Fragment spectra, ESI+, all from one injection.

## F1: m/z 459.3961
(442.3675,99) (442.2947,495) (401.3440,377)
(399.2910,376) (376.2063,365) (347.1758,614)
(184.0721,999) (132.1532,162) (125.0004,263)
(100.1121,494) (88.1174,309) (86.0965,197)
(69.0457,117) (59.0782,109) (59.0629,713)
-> Small ions: 100.1121 C6H14N+, 86.0965 C5H12N+, 69.0457 C3H5N2+. Formula: undetermined. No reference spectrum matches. tR 225 s.

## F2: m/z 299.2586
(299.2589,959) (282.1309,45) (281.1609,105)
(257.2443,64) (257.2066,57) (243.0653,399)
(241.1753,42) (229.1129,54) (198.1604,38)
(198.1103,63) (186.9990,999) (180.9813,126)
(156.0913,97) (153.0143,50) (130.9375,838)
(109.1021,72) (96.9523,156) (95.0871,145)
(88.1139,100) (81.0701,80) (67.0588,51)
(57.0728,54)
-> Small ions: 109.1021 C8H13+, 81.0701 C6H9+. Formula: undetermined. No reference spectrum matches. tR 227 s.

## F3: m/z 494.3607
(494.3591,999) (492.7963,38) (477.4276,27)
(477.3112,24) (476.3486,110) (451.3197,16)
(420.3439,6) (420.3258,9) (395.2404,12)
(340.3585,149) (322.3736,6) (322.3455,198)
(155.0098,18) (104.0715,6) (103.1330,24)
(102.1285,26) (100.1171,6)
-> Probably LPE O-20:1, C25H52NO6P, as [M+H]+. Confidence 0.88. tR 231 s.
Fragment ions: 102.1285 = C6H16N+; 155.0098 = C3H8O5P+; 322.3455 = C22H44N+; 340.3585 = C22H46NO+; 420.3258 = C22H47NO4P+; 451.3197 = C23H48O6P+; 476.3486 = C25H51NO5P+; 494.3591 = precursor

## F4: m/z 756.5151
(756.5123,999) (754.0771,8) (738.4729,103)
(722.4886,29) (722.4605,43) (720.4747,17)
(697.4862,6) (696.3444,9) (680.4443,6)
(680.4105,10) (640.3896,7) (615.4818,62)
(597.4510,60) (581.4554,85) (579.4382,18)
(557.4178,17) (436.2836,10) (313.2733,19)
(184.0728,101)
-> Best ion formula, uncertain: C41H75NO9P+. Confidence 0.73. tR 236 s.
Fragment ions: 313.2733 = C19H37O3+; 436.2836 = C21H43NO6P+; 720.4747 = C41H69O8P+•; 722.4886 = C41H71O8P+•; 756.5123 = precursor

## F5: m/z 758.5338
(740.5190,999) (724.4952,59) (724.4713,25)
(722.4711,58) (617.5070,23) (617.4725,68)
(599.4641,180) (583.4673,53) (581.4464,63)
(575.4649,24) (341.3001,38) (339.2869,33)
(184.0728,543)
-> Tentatively the lipid PE 36:3;O (C41H76NO9P, [M+H]+). Confidence 0.55. tR 236 s.
Fragment ions: 617.4725 = C38H66O4P+; 724.4952 = C40H71NO8P+; 740.5190 = C41H75NO8P+

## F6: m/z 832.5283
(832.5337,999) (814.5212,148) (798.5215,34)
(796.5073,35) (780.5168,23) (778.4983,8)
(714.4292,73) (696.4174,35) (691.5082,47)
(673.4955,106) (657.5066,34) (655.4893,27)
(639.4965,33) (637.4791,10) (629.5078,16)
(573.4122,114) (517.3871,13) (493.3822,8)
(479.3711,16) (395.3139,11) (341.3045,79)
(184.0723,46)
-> Best ion formula, uncertain: C43H79NO12P+. Confidence 0.63. tR 242 s.
Fragment ions: 341.3045 = C21H41O3+; 395.3139 = C24H43O4+; 479.3711 = C29H51O5+; 493.3822 = C30H54O3P+; 517.3871 = C32H53O5+; 629.5078 = C40H70O3P+; 673.4955 = C41H70O5P+; 691.5082 = C41H72O6P+; 714.4292 = C37H65NO10P+; 778.4983 = C43H73NO9P+; 796.5073 = C43H75NO10P+; 814.5212 = C43H77NO11P+; 832.5337 = precursor

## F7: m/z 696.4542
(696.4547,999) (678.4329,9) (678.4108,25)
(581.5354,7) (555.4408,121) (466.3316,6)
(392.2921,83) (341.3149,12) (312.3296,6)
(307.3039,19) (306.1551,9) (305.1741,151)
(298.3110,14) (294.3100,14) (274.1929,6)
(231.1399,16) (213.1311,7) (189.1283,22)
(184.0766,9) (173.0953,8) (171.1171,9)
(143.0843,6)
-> Best ion formula, uncertain: C38H67NO8P+. Confidence 0.76. tR 252 s.
Fragment ions: 171.1171 = C13H15+; 173.0953 = C12H13O+; 189.1283 = C13H17O+; 298.3110 = C19H40NO+; 305.1741 = C18H25O4+; 392.2921 = C20H43NO4P+; 555.4408 = C36H59O4+; 696.4547 = precursor

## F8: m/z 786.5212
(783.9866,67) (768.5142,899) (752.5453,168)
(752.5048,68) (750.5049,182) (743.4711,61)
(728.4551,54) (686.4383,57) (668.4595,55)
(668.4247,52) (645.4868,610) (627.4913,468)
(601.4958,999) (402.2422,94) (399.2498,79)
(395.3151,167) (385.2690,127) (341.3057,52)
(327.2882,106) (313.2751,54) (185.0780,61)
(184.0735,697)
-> Best ion formula, uncertain: C42H77NO10P+. A better scan would help confirm this. Confidence 0.71. tR 262 s.
Fragment ions: 313.2751 = C19H37O3+; 327.2882 = C20H39O3+; 341.3057 = C21H41O3+; 385.2690 = C18H42O6P+; 395.3151 = C24H43O4+; 399.2498 = C18H40O7P+; 601.4958 = C35H70O5P+; 627.4913 = C40H68O3P+; 645.4868 = C36H70O7P+; 668.4247 = C36H63NO8P+; 686.4383 = C36H65NO9P+; 728.4551 = C38H67NO10P+; 750.5049 = C42H73NO8P+; 768.5142 = C42H75NO9P+

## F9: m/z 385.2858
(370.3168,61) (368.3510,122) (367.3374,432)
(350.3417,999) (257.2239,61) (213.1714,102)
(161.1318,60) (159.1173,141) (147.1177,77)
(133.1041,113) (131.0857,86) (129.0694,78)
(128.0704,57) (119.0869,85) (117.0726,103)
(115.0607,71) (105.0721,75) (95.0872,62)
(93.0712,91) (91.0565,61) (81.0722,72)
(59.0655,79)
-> Small ions: 159.1173 C12H15+, 147.1177 C11H15+, 131.0857 C10H11+, 129.0694 C10H9+. Formula: undetermined. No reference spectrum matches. tR 263 s.

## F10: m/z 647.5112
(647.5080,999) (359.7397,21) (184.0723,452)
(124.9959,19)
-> Likely formula C35H71N2O6P ([M+H]+, ion C35H72N2O6P+). Confidence 0.90. tR 264 s.

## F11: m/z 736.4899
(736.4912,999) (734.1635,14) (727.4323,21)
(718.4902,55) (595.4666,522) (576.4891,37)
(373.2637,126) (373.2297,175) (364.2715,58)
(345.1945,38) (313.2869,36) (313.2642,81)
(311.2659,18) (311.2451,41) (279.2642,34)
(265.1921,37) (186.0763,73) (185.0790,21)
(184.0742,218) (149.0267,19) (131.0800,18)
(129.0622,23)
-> Best ion formula, uncertain: C41H71NO8P+. Likely class: Glycerophospholipids. Confidence 0.76. tR 264 s.
Fragment ions: 186.0763 = C8H12NO4+; 265.1921 = C13H30O3P+; 313.2869 = C23H37+; 736.4912 = precursor

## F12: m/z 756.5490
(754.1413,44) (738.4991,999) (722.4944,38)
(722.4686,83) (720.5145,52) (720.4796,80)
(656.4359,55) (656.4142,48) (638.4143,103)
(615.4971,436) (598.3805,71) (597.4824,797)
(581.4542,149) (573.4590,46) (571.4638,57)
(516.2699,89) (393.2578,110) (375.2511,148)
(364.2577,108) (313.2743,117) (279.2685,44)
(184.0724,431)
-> Best ion formula, uncertain: C42H79NO8P+. Likely class: Glycerophospholipids. Confidence 0.76. tR 267 s.
Fragment ions: 279.2685 = C19H35O+; 313.2743 = C19H37O3+; 375.2511 = C23H35O4+; 516.2699 = C25H43NO8P+; 581.4542 = C31H66O7P+; 615.4971 = C39H67O5+

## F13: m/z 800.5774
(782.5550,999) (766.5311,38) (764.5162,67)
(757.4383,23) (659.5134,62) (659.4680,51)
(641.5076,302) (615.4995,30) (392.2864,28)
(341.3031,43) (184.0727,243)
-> Best ion formula, uncertain: C44H83NO9P+. tR 267 s.

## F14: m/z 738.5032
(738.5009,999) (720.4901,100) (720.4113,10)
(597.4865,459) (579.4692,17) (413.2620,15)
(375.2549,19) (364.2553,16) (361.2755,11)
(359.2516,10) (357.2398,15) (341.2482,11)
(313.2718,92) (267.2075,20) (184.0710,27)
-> Ion formula C41H73NO8P+; adduct and structure open. tR 270 s.

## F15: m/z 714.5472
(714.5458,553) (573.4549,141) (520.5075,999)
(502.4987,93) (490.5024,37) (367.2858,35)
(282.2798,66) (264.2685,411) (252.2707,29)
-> [M+H]+ of C40H75NO9; probably CCCCCCCCCCCCCC=CC(O)C(COC1OC(C(=O)O)C(O)C(O)C1O)NC(=O)CCCCCCCCCCCCCCC or a near isomer. Confidence 0.79. tR 279 s.
Fragment ions: 264.2685 = C18H34N+; 282.2798 = C18H36NO+; 502.4987 = C34H64NO+; 520.5075 = C34H66NO2+; 714.5458 = precursor
Structure candidates for C40H75NO9 [M+H]+, most likely first: CCCCCCCCCCCCCC=CC(O)C(COC1OC(C(=O)O)C(O)C(O)C1O)NC(=O)CCCCCCCCCCCCCCC, p=0.79; not listed, p=0.21

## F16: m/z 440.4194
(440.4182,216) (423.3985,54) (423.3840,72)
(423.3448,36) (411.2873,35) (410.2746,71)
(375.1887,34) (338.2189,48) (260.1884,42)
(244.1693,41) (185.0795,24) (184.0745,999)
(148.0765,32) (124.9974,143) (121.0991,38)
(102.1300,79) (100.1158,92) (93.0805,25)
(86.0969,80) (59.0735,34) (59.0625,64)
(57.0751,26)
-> Small ions: 86.0969 C5H12N+. Formula candidates: C26H54N3O2+ 0.17. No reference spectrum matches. tR 284 s.

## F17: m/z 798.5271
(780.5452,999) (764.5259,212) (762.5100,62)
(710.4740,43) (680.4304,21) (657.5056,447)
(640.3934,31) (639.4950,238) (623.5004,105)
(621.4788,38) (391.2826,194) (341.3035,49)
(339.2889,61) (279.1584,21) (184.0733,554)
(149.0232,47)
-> Best ion formula, uncertain: C43H77NO10P+. tR 288 s.

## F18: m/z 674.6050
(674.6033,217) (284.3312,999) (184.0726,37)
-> Formula candidates: C43H80NO4+ 0.50. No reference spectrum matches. tR 295 s.

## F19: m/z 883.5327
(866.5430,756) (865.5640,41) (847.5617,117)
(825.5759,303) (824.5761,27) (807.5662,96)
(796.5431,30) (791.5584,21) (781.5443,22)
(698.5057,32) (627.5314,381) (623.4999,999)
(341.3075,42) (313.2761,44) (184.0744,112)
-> Best ion formula, uncertain: C47H80O13P+. A better scan would help confirm this. Confidence 0.62. tR 296 s.
Fragment ions: 313.2761 = C19H37O3+; 341.3075 = C21H41O3+

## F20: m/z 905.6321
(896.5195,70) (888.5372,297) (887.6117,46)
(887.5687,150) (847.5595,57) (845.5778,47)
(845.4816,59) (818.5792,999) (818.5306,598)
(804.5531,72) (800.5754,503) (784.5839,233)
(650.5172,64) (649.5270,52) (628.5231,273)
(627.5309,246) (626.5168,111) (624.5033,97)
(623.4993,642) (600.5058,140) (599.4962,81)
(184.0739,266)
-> Best ion formula, uncertain: C51H90N2O9P+. Confidence 0.76. tR 306 s.
Fragment ions: 784.5839 = C44H83NO8P+; 800.5754 = C44H83NO9P+; 804.5531 = C46H79NO8P+; 818.5306 = C46H77NO9P+; 845.5778 = C48H82N2O8P+; 847.5595 = C47H80N2O9P+

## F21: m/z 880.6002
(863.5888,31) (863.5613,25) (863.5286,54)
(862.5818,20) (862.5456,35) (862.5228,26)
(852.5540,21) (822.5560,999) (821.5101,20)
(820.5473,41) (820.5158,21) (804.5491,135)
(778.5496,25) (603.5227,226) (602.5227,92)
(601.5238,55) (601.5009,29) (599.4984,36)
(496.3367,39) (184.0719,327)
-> Best ion formula, uncertain: C49H87NO10P+. tR 311 s.

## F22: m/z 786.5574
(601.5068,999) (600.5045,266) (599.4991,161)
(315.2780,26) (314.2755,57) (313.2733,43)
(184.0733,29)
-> Best ion formula, uncertain: C43H81NO9P+. tR 313 s.
Fragment ions: 313.2733 = C19H37O3+; 599.4991 = C39H67O4+

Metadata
Organism or sample type: Mus musculus
Study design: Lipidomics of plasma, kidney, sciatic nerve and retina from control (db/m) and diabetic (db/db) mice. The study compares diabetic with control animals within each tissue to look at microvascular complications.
Genotype: db/db
Health: diabetic
Enos background: +/+
Material: kidney
Project: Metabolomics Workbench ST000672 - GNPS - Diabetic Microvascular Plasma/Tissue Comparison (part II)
